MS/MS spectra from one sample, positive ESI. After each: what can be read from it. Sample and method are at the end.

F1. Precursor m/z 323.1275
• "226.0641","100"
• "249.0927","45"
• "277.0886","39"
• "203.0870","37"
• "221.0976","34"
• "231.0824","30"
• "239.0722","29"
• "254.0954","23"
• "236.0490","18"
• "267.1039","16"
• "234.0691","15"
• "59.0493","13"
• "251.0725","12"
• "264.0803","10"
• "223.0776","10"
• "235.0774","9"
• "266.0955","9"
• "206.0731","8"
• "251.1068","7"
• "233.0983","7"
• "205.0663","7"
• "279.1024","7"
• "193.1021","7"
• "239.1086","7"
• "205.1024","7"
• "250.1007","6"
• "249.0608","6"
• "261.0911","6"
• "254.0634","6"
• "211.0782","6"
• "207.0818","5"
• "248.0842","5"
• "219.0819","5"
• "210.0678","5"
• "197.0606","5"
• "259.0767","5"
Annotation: Tentative composition C20H19O4+. This ion alone may not settle the call. Eluted at 342 s.

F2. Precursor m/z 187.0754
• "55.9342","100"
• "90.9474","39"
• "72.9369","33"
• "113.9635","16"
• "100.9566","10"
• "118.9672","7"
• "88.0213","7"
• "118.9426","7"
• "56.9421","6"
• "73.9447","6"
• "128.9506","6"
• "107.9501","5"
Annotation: Tentative composition C12H11O2+. Possibly formed in the source. Much of the strong signal is not assigned to this ion. Eluted at 345 s.

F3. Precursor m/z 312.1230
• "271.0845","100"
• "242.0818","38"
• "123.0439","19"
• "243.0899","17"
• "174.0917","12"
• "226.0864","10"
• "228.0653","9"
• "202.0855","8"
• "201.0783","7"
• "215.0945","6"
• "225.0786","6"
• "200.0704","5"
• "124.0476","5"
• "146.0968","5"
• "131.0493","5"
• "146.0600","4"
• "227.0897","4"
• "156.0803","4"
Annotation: The ion is C18H18NO4+. Eluted at 346 s.

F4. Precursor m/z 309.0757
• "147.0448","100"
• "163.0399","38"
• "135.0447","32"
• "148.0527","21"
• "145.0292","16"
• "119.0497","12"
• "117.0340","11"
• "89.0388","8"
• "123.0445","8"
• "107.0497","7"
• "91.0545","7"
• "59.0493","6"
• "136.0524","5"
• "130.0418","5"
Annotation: The ion is C18H13O5+. Possibly formed in the source. Eluted at 364 s.

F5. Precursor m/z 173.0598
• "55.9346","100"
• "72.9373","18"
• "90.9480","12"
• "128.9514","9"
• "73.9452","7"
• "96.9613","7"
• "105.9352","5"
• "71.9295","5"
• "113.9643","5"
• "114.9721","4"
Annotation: Tentative composition C11H9O2+. This ion alone may not settle the call. Much of the strong signal is not assigned to this ion. Eluted at 365 s.

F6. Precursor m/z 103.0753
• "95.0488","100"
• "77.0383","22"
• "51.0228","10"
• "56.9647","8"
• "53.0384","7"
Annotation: Ion C5H11O2+, likely [M+H]+ of C5H10O2; structure open. Much of the strong signal is not assigned to this ion. Eluted at 367 s.

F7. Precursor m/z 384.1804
• "384.1805","100" "precursor"
• "340.1542","80" "C20H22NO4+ loss of C2H4O"
• "294.1127","61" "C18H16NO3+ loss of C4H10O2"
• "292.0972","19"
• "206.0808","17" "C11H12NO3+"
• "299.1147","12" "C17H17NO4+•"
• "270.0763","10" "C15H12NO4+"
• "253.0737","9" "C15H11NO3+•"
• "339.1451","9" "C20H21NO4+•"
• "178.0493","8" "C9H8NO3+"
• "254.0813","7" "C15H12NO3+"
• "147.0439","7" "C9H7O2+"
• "207.0888","5"
• "85.0642","5" "C5H9O+"
• "167.0698","4" "C9H11O3+"
• "266.1160","4" "C17H16NO2+"
• "100.9487","4"
• "149.0596","4" "C9H9O2+"
• "200.7648","4"
Annotation: Tentative composition C22H26NO5+. (p = 0.75). Eluted at 370 s.

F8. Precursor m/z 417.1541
• "137.0232","100" "C7H5O3+"
• "123.0438","23" "C7H7O2+"
• "167.0699","13" "C9H11O3+"
• "139.0389","11" "C7H7O3+"
• "330.0745","10"
• "161.0599","8" "C10H9O2+"
• "251.0707","7" "C16H11O3+"
• "96.9753","5"
• "75.9028","5"
Annotation: Tentative composition C22H25O8+. (p = 0.73). Eluted at 373 s.
Possible structures for C22H24O8 [M+H]+ (probability): CCOc1cc(OC2OCCOC2Oc2ccc(C=O)c(OCC)c2)ccc1C=O: 14% | something else: 86%

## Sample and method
Organism: Piper
MS platform: Orbitrap ID-X
Preparation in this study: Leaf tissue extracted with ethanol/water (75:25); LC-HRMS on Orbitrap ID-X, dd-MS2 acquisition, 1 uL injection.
Run details: method: LC-HRMS Orbitrap ID-X, dd-MS2, 1 uL injection; material: leaf; extract: ethanol/water 75:25
Project: Piper Plants LC-HRMS Screening
Tags: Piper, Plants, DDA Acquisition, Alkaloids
